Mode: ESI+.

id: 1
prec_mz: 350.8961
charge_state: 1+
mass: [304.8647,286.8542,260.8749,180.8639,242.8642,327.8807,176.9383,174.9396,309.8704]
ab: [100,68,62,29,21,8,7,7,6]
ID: Likely inorganic or metal-containing ion. (p = 0.80).

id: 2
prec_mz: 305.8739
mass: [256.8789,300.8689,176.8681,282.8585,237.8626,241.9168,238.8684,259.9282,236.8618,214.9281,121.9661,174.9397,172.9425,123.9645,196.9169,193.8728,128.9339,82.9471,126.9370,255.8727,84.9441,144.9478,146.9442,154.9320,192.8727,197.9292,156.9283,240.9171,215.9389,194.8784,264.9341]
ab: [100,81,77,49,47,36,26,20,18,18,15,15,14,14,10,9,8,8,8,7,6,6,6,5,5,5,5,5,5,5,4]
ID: Likely inorganic or metal-containing ion. (p = 0.80).

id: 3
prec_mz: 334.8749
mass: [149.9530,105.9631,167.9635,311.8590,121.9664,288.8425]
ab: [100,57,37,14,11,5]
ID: Likely inorganic or metal-containing ion. (p = 0.80).

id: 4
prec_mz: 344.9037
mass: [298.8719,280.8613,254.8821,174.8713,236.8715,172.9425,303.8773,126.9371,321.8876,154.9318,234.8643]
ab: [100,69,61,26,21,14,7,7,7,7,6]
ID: Likely inorganic or metal-containing ion. (p = 0.80).

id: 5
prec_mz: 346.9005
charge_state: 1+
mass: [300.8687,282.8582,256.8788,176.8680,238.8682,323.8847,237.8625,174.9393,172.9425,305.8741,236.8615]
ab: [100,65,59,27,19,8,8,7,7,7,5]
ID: Likely inorganic or metal-containing ion. (p = 0.80).

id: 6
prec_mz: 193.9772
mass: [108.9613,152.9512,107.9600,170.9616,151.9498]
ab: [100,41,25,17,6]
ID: Likely inorganic or metal-containing ion. (p = 0.80).

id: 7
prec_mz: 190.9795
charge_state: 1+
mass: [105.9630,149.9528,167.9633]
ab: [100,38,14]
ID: Likely inorganic or metal-containing ion. (p = 0.80).

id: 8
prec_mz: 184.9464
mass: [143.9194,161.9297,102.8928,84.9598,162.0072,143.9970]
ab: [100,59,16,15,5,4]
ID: Likely inorganic or metal-containing ion. (p = 0.80).

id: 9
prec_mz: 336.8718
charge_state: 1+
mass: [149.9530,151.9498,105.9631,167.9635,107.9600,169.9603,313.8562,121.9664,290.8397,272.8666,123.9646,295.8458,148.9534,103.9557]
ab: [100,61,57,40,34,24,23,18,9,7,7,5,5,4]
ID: Likely inorganic or metal-containing ion. (p = 0.80).

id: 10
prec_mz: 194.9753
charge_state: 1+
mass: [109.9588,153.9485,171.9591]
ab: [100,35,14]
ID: Likely inorganic or metal-containing ion. (p = 0.80).

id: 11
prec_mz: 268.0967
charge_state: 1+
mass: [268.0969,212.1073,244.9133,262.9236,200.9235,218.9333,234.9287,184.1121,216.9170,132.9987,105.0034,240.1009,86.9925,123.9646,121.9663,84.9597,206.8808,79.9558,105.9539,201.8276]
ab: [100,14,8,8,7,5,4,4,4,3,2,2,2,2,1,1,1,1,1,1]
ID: Tentative composition C16H14NO3+.

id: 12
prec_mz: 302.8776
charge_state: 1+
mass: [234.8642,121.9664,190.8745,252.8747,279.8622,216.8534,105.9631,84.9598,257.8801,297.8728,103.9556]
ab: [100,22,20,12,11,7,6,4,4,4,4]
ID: Likely inorganic or metal-containing ion. (p = 0.80).

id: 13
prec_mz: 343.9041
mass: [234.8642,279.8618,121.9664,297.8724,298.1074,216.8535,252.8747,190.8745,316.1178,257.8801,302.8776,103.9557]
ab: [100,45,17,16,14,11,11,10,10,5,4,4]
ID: Likely inorganic or metal-containing ion. (p = 0.80).

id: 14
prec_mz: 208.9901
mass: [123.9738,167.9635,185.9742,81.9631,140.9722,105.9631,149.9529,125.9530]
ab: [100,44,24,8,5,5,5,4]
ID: Likely inorganic or metal-containing ion. (p = 0.80).

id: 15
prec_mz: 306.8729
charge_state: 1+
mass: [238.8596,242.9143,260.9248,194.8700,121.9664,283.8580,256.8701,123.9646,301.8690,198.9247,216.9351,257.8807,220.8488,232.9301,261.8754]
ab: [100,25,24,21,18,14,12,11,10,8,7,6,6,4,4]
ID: Likely inorganic or metal-containing ion. (p = 0.80).

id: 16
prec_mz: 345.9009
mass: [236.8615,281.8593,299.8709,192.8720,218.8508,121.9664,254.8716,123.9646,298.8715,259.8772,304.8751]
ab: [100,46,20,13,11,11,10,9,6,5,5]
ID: Likely inorganic or metal-containing ion. (p = 0.80).

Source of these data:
Mass spectrometer: Q Exactive
Preparation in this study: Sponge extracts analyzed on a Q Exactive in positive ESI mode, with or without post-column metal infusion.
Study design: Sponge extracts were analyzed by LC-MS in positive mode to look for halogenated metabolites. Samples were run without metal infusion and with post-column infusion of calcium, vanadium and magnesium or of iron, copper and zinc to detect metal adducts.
Method: positive mode, Fe/Cu/Zn infusion
Run type: pooled QC
Project: 06102022 QE pos-mode
MassIVE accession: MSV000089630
